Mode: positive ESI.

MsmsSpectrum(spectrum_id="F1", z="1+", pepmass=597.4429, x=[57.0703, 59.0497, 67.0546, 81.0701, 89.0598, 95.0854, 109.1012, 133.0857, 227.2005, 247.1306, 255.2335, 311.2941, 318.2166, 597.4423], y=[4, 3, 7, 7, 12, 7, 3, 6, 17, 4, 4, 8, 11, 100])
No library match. No confident formula. Small ions: 109.1012 C8H13+, 95.0854 C7H11+, 89.0598 C4H9O2+, 81.0701 C6H9+, 67.0546 C5H7+, 59.0497 C3H7O+, 57.0703 C4H9+. It comes off at 8.7 min.

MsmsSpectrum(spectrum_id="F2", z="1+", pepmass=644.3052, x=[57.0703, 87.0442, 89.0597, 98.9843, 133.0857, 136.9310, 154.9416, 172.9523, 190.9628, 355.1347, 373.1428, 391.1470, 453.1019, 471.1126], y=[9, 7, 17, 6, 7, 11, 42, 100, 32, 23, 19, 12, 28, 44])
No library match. No confident formula. Small ions: 89.0597 C4H9O2+, 87.0442 C4H7O2+, 57.0703 C4H9+. It comes off at 5.4 min.

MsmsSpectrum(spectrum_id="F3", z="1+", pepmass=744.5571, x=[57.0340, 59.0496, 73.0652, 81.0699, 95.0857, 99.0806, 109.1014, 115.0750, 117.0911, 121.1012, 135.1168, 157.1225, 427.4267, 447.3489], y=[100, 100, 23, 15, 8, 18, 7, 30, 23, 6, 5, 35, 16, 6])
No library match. Ranked ion formulas (unconfirmed): C48H74NO5+ 0.18. Small ions: 157.1225 C9H17O2+, 135.1168 C10H15+, 121.1012 C9H13+, 117.0911 C6H13O2+, 109.1014 C8H13+, 99.0806 C6H11O+, 95.0857 C7H11+, 81.0699 C6H9+, 73.0652 C4H9O+, 59.0496 C3H7O+, 57.0340 C3H5O+. It comes off at 9.3 min.

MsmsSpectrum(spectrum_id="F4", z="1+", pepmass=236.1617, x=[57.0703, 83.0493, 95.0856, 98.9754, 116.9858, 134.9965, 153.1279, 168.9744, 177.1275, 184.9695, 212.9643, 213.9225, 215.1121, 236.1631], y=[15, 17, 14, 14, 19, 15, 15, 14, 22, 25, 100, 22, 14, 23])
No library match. No confident formula. Small ions: 153.1279 C10H17O+, 95.0856 C7H11+, 83.0493 C5H7O+, 57.0703 C4H9+. It comes off at 5.0 min.

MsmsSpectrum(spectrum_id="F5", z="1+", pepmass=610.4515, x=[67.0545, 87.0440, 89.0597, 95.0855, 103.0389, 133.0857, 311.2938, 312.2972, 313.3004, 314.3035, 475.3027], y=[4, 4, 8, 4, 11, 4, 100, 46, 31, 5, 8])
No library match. No confident formula. Small ions: 103.0389 C4H7O3+, 89.0597 C4H9O2+. It comes off at 8.5 min.

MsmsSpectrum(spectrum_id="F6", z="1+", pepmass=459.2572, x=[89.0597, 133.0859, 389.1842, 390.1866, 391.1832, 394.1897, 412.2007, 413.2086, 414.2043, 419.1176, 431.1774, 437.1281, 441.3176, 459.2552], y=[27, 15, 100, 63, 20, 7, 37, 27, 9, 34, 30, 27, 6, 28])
Tentative composition C21H40NaO9+. This ion alone may not settle the call. Much of the strong signal is not assigned to this ion. It comes off at 5.8 min.

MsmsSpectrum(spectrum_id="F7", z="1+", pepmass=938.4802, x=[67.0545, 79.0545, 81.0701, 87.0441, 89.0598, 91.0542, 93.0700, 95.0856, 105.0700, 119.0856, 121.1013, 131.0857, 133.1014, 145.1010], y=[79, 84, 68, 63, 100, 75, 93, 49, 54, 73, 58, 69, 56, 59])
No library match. No confident formula. Small ions: 145.1010 C11H13+, 131.0857 C10H11+, 121.1013 C9H13+, 119.0856 C9H11+, 105.0700 C8H9+, 95.0856 C7H11+, 93.0700 C7H9+, 91.0542 C7H7+, 89.0598 C4H9O2+, 87.0441 C4H7O2+, 81.0701 C6H9+, 79.0545 C6H7+, 67.0545 C5H7+. It comes off at 7.4 min.

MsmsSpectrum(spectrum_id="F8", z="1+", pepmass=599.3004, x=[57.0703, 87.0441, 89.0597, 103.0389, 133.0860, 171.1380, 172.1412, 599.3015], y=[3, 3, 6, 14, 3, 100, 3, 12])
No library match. Ranked ion formulas (unconfirmed): C37H43O7+ 0.47. Small ions: 171.1380 C10H19O2+, 103.0389 C4H7O3+, 89.0597 C4H9O2+. It comes off at 5.3 min.

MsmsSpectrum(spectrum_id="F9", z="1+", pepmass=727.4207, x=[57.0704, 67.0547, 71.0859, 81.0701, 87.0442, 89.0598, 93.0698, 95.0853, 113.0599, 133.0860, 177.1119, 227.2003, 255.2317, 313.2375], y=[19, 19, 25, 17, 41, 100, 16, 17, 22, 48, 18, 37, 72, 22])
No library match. No confident formula. Small ions: 113.0599 C6H9O2+, 95.0853 C7H11+, 93.0698 C7H9+, 89.0598 C4H9O2+, 87.0442 C4H7O2+, 81.0701 C6H9+, 71.0859 C5H11+, 67.0547 C5H7+, 57.0704 C4H9+. It comes off at 7.3 min.

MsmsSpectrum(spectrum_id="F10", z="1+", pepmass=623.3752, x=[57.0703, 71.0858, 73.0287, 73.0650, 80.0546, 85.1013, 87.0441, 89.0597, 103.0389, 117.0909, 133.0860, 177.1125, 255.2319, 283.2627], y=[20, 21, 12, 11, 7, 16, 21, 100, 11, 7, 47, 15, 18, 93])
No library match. Ranked ion formulas (unconfirmed): C29H55N2O12+ 0.24. Small ions: 117.0909 C6H13O2+, 103.0389 C4H7O3+, 89.0597 C4H9O2+, 87.0441 C4H7O2+, 85.1013 C6H13+, 73.0650 C4H9O+, 73.0287 C3H5O2+, 71.0858 C5H11+, 57.0703 C4H9+. It comes off at 8.0 min.

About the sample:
Organism: Homo sapiens
MS platform: Q Exactive
Study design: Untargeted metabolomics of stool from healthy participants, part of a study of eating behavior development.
Material: stool
Clinical group: healthy
Extract: ethanol-water (9:1)
Method: C18 RP-UHPLC, Q Exactive, positive mode
Study: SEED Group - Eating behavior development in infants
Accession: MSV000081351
